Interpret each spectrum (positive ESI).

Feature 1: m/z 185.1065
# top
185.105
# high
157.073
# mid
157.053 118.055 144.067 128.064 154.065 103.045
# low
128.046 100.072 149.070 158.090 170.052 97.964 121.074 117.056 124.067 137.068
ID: Tentative composition C12H13N2+. This scan alone may not settle the call. Retention 2.0 min.

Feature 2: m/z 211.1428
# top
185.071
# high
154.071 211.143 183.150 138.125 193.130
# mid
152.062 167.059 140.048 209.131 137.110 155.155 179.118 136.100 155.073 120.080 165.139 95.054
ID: Tentative composition C11H19N2O2+. Much of the strong signal is not assigned to this ion. Retention 2.7 min.

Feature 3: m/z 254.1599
# top
195.112 [C10H15N2O2+ loss of CH5N3]
# high
120.079 [C8H10N+] 167.117 [C9H15N2O+ loss of C2H5N3O]
# mid
196.115 98.057 194.132 125.066
# low
166.086 [C9H12NO2+ loss of C2H8N4] 121.082 196.089 237.117 124.998 178.103 150.052 210.115 118.088 103.049 150.093
ID: Tentatively Verpacamide A, NC(N)=NCCCC1NC(=O)C2CCCN2C1=O or a related isomer (C11H19N5O2, [M+H]+). Class: Carboxylic acids and derivatives. Confidence 0.53. Retention 0.5 min.
Possible structures for C11H19N5O2 [M+H]+ (probability): Verpacamide A, NC(N)=NCCCC1NC(=O)C2CCCN2C1=O, p=0.53; other, p=0.47

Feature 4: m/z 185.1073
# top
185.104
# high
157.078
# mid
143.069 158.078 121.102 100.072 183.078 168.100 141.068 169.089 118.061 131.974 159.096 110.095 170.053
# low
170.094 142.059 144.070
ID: Tentative composition C12H13N2+. This scan alone may not settle the call. Retention 2.0 min.

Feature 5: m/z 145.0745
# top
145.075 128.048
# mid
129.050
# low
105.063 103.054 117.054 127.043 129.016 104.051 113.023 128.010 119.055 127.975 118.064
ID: Candidate ion formulas, none certain: C9H9N2+ (score 0.95, explains 39%). Top candidate: [M+H]+ of C9H8N2. If C9H9N2+: peaks explained: 128.048 C9H6N+, 103.054 C8H7+. Neutral losses: NH3 to 128.048. Retention 2.8 min.

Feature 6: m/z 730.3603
# top
387.221
# high
369.212 256.123 [C6H18N5O6+]
# mid
388.229 155.081 [C7H11N2O2+] 233.151 231.058 215.139 238.117 [C11H16N3O3+] 328.112 272.157 370.208 730.351 [precursor] 228.135 413.202 274.133
# low
500.299 298.146
ID: Tentative composition C31H52N7O13+. Confidence 0.56. Retention 3.2 min.

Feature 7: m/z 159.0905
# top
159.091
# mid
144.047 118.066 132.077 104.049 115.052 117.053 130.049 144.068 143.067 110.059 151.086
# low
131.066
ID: The ion is C10H11N2+. Retention 2.2 min.

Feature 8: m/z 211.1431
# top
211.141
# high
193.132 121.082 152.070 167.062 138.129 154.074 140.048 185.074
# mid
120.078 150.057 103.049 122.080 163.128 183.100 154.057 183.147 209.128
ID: Tentative composition C11H19N2O2+. Retention 2.8 min.

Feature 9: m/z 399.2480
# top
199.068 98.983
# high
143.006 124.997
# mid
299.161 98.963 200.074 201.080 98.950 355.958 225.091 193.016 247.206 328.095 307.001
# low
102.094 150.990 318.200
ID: Tentative composition C18H40O7P+. Retention 0.0 min.

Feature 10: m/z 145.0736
# top
145.075 [precursor] 128.048 [C9H6N+ loss of NH3]
# mid
129.047 104.047 [C7H6N+ loss of C2H3N] 118.064 [C8H8N+ loss of HCN] 116.047 [C8H6N+ loss of CH3N]
# low
103.997 98.059
ID: Tentatively 4-Aminoquinoline, Nc1ccnc2ccccc12 (C9H8N2, [M+H]+). Class: Quinolines and derivatives. Confidence 0.56. Retention 2.8 min.
Possible structures for C9H8N2 [M+H]+ (probability): 4-Aminoquinoline, Nc1ccnc2ccccc12, p=0.56; 2-aminoquinoline, Nc1ccc2ccccc2n1, p=0.15; other, p=0.29

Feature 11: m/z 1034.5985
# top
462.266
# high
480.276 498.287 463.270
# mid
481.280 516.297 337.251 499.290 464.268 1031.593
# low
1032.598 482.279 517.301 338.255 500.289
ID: Ion C46H92N5O16S2+, likely [2M+NH4]+ of C23H44N2O8S; structure open. Another ion of the same compound would help confirm this. Confidence 0.76. Retention 4.0 min.

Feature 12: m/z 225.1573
# top
207.149 [C12H19N2O+ loss of H2O]
# high
225.156 [precursor] 179.151 [C11H19N2+ loss of CH2O2]
# mid
208.062 208.150 142.076 223.142 134.059 180.062 162.047 179.125 151.119 96.067 163.123 [C10H15N2+ loss of C2H6O2] 180.152 179.046 152.060 182.088
ID: Tentative composition C12H21N2O2+. This scan alone may not settle the call. Confidence 0.72. Retention 2.7 min.

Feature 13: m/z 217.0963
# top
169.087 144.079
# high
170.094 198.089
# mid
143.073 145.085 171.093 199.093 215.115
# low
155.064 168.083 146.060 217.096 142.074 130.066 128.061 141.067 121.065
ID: Ion C12H13N2O2+, likely [M+H]+ of C12H12N2O2; structure open. Retention 2.3 min.

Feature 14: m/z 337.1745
# top
164.068 [C9H10NO2+]
# high
136.073 [C8H10NO+]
# mid
182.081 [C9H12NO3+] 124.073 [C7H10NO+] 165.072
# low
335.186 258.128 140.071 192.094 129.103 184.072 261.156 110.069 275.167 122.057 165.032 190.084 257.125
ID: Tentative composition C17H25N2O5+. Confidence 0.54. Retention 3.4 min.

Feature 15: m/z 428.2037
# top
184.073
# mid
104.105 [C5H14NO+] 428.206 124.997
# low
185.074 245.136 125.094
ID: Likely the lipid LPC 9:1;O2 (C17H34NO9P, [M+H]+). Confidence 0.74. Retention 2.9 min.

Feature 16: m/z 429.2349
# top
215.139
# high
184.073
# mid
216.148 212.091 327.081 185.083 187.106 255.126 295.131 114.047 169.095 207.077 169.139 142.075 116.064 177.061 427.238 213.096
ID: Candidate ion formulas, none certain: C24H33N2O5+ (score 0.11, explains 82%). Retention 2.3 min.

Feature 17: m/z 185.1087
# top
185.106
# high
157.075 [C10H9N2+ loss of C2H4]
# mid
118.066 [C8H8N+ loss of C4H5N] 168.104 115.053 [C9H7+ loss of C3H6N2] 145.069
# low
100.067 158.095 [C11H12N+ loss of HCN] 154.973 107.081 183.099 171.071 141.034 117.060
ID: Ion C12H13N2+, likely [M+H]+ of C12H12N2; structure open. This scan alone may not settle the call. Confidence 0.88. Retention 2.3 min.
Possible structures (probability): 2-phenyl-1,5,6,7-tetrahydropyrrolo[1,2-a]imidazol-4-ium, c1ccc(-c2c[n+]3c([nH]2)CCC3)cc1 as [M+H]+, p=0.11; 5-phenyl-2-prop-2-enyl-1H-imidazole, C=CCc1ncc(-c2ccccc2)[nH]1 as [M+H]+, p=0.03; other, p=0.86

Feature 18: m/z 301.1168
# top
255.111 [C15H15N2O2+ loss of CH2O2] 227.116 [C14H15N2O+ loss of C2H2O3]
# high
240.088 227.080 [C13H11N2O2+ loss of C3H6O2] 212.095 210.092 [C14H12NO+ loss of C2H5NO3] 256.115
# mid
199.122 [C13H15N2+] 241.097 [C14H13N2O2+ loss of C2H4O2] 121.059 [C3H9N2O3+] 199.088 211.088 228.123 184.106 182.098 238.092 186.091 [C12H12NO+] 197.077
ID: Ion C16H17N2O4+, likely [M+H]+ of C16H16N2O4; structure open. Confidence 0.79. Retention 3.6 min.

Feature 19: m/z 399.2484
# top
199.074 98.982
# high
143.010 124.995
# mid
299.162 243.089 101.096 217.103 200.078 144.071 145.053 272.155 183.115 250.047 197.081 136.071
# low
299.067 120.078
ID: Tentative composition C18H40O7P+. Retention 1.5 min.

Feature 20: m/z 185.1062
# top
185.106 [precursor]
# mid
157.074 [C10H9N2+ loss of C2H4] 118.061
# low
144.068 103.052 [C8H7+ loss of C4H6N2] 158.078 117.060 176.045 131.072 168.057 118.032 141.055 169.077 168.084 97.970 131.974 112.072 171.082
ID: Ion C12H13N2+, likely [M+H]+ of C12H12N2; structure open. Confidence 0.80. Retention 3.2 min.

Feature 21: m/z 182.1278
# top
139.072 124.049 [C5H6N3O+ loss of C4H10]
# high
182.126 [precursor]
# mid
126.065 [C5H8N3O+ loss of C4H8] 140.076 138.090 [C8H12NO+ loss of CH4N2] 138.068 124.074 [C7H10NO+ loss of C2H6N2] 139.122 [C8H15N2+ loss of HNCO] 157.073 131.970 120.079 [C8H10N+ loss of CH6N2O] 136.111 110.058 [C6H8NO+ loss of C3H8N2] 95.072
# low
125.056 152.079 135.090
ID: Ion C9H16N3O+, likely [M+H]+ of C9H15N3O; structure open. This scan alone may not settle the call. Confidence 0.92. Retention 2.7 min.

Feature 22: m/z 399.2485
# top
199.070 [C6H16O5P+] 98.983 [H4O4P+]
# mid
143.008 [C2H8O5P+] 299.154 397.189 243.095 [C8H20O6P+] 261.111 [C8H22O7P+] 397.251 258.106 328.069 124.998 [C2H6O4P+] 397.149 209.094 110.076 175.111 [C12H15O+] 200.076 247.080 124.079
ID: Tentatively Tri(butoxyethyl)phosphate, CCCCOCCOP(=O)(OCCOCCCC)OCCOCCCC (C18H39O7P, [M+H]+). Class: Organic phosphoric acids and derivatives. Confidence 0.58. Retention 2.6 min.
Possible structures for C18H39O7P [M+H]+ (probability): Tri(butoxyethyl)phosphate, CCCCOCCOP(=O)(OCCOCCCC)OCCOCCCC, p=0.62; tris[1-(2-methylpropoxy)ethyl] phosphate, CC(C)COC(C)OP(=O)(OC(C)OCC(C)C)OC(C)OCC(C)C, p=0.17; other, p=0.21

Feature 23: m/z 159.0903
# top
159.090 [precursor]
# mid
117.056 132.080 [C9H10N+ loss of HCN] 142.065 [C10H8N+ loss of NH3] 118.060 115.047
# low
143.055 145.070 116.057 144.063 104.049 [C7H6N+ loss of C3H5N] 146.078 149.082 100.073
ID: Tentative composition C10H11N2+. Confidence 0.81. Retention 2.3 min.

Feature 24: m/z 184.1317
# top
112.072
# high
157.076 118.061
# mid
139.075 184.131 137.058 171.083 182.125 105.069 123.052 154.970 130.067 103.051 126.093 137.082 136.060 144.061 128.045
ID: The ion is C10H18NO2+. This scan alone may not settle the call. Much of the strong signal is not assigned to this ion. Retention 3.0 min.

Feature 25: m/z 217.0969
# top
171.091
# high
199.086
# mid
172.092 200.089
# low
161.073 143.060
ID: Candidate ion formulas, none certain: C12H13N2O2+ (score 0.75, explains 46%); C11H18ClO2+ (score 0.13, explains 46%); C9H14FN2O3+ (score 0.10, explains 52%). Top candidate: [M+H]+ of C12H12N2O2. If C12H13N2O2+: assigned ions: 199.086 C12H11N2O+, 171.091 C11H11N2+, 143.060 C9H7N2+. Neutral losses: H2O to 199.086, CH2O2 to 171.091. Retention 3.0 min.

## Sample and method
Source given for the study: animalia
Acquired on: maXis
Preparation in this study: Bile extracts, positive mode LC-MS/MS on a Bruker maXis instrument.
Method: positive mode LC-MS/MS, maXis
Material: bile
Study: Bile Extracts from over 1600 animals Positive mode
